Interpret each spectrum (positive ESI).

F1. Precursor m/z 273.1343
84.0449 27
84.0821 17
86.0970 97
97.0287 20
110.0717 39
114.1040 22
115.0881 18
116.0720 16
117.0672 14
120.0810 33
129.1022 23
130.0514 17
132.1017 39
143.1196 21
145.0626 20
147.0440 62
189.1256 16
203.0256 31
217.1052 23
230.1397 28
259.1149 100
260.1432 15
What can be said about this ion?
Small ions: 120.0810 C8H10N+, 97.0287 C5H5O2+, 86.0970 C5H12N+, 84.0449 C4H6NO+. Eluted at 0.8 min.

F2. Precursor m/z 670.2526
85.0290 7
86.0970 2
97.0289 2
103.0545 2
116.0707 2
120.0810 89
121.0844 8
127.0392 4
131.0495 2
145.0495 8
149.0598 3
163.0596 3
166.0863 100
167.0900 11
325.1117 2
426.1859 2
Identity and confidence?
Small ions: 120.0810 C8H10N+, 85.0290 C4H5O2+. Eluted at 0.6 min.

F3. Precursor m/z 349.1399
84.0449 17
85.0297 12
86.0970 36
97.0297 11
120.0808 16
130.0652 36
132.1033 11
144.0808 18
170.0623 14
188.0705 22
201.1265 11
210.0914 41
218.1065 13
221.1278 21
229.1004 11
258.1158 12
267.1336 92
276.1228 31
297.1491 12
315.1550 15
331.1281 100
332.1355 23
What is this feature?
Ion C17H21N2O6+, likely [M+H]+ of C17H20N2O6; structure open. (p = 0.76). Eluted at 0.8 min.
Peak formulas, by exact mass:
- 332.1355 C17H20N2O5+•
- 331.1281 C17H19N2O5+ (H2O lost)
- 276.1228 C15H18NO4+ (C2H3NO2 lost)
- 267.1336 C13H19N2O4+ (C4H2O2 lost)
- 221.1278 C12H17N2O2+ (C5H4O4 lost)
- 210.0914 C14H12NO+ (C3H9NO5 lost)
- 188.0705 C11H10NO2+ (C6H11NO4 lost)
- 144.0808 C10H10N+
- 130.0652 C9H8N+
- 120.0808 C8H10N+
- 86.0970 C5H12N+
- 84.0449 C4H6NO+

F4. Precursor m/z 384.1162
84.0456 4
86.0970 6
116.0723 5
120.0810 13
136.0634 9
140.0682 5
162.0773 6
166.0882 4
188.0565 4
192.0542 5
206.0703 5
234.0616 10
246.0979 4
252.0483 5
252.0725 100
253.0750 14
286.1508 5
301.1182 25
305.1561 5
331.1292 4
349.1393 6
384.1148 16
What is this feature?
[M+H]+ of C14H17N5O8; best candidate, uncertain: S-N6-succinyladenosine, O=C(O)CC(Nc1ncnc2c1ncn2C1OC(CO)C(O)C1O)C(=O)O. Class: Purine nucleosides. (p = 0.52). Eluted at 0.8 min.
Candidates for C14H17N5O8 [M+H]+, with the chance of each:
- 0.52 S-N6-succinyladenosine, O=C(O)CC(Nc1ncnc2c1ncn2C1OC(CO)C(O)C1O)C(=O)O
- 0.48 something else
Peak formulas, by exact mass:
- 384.1148 precursor
- 252.0725 C9H10N5O4+ (C5H8O4 lost)
- 162.0773 C7H8N5+
- 120.0810 C8H10N+
- 86.0970 C5H12N+

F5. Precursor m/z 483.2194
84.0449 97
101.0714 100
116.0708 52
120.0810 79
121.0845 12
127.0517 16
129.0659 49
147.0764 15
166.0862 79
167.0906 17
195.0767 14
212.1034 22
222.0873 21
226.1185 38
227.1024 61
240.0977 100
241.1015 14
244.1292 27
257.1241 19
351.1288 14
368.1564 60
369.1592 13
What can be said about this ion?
Ion C20H31N6O8+, likely [M+H]+ of C20H30N6O8; structure open. (p = 0.90). Eluted at 0.6 min.
Candidates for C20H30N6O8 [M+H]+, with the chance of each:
- 0.20 NC(=O)CCC(NC(=O)C1CCC(=O)N1)C(=O)NC(CCC(N)=O)C(=O)N1CCCC1C(=O)O (in silico)
- 0.80 something else
Peak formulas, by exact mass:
- 368.1564 C15H22N5O6+ (C5H9NO2 lost)
- 351.1288 C15H19N4O6+ (C5H12N2O2 lost)
- 244.1292 C10H18N3O4+
- 240.0977 C10H14N3O4+
- 227.1024 C10H15N2O4+
- 226.1185 C10H16N3O3+
- 222.0873 C10H12N3O3+
- 212.1034 C9H14N3O3+
- 195.0767 C9H11N2O3+
- 166.0862 C9H12NO2+
- 147.0764 C5H11N2O3+
- 129.0659 C5H9N2O2+
- 120.0810 C8H10N+
- 116.0708 C5H10NO2+
- 101.0714 C4H9N2O+
- 84.0449 C4H6NO+

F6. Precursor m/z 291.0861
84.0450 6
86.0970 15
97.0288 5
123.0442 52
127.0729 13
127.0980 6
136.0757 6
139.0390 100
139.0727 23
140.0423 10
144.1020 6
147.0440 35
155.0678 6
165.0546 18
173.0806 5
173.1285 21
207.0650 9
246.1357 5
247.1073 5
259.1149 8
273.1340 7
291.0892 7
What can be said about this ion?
Small ions: 123.0442 C7H7O2+, 86.0970 C5H12N+, 84.0450 C4H6NO+. Eluted at 0.6 min.

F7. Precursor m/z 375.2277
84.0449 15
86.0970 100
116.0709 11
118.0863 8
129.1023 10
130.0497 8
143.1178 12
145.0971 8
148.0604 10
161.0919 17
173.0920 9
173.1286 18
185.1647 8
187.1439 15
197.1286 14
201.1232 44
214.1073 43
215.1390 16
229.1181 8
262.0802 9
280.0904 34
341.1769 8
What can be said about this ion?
Candidate ion formulas, none certain: C21H31N2O4+, score 0.35. Small ions: 173.0920 C7H13N2O3+, 161.0919 C6H13N2O3+, 145.0971 C6H13N2O2+, 130.0497 C5H8NO3+, 118.0863 C5H12NO2+, 116.0709 C5H10NO2+, 86.0970 C5H12N+, 84.0449 C4H6NO+. Eluted at 0.6 min.

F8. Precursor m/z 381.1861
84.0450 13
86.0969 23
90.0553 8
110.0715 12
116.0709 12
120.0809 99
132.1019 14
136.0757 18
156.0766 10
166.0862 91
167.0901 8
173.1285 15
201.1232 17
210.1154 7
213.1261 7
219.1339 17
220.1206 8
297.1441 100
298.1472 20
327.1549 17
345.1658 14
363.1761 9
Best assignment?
Losses from the precursor: 2 H2O to 345.1658, 3 H2O to 327.1549, C6H10O5 to 219.1339, C6H12O6 to 201.1232. Small ions: 156.0766 C6H10N3O2+, 120.0809 C8H10N+, 116.0709 C5H10NO2+, 90.0553 C3H8NO2+, 86.0969 C5H12N+, 84.0450 C4H6NO+. Eluted at 0.6 min.

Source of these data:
Source given for the study: environmental samples
Mass spectrometer: Q-Exactive
Preparation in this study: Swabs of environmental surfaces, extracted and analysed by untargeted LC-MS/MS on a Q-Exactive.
Material: environmental swab
Setting: human habitat
Title: MS Human Habitat Group 2
Accession: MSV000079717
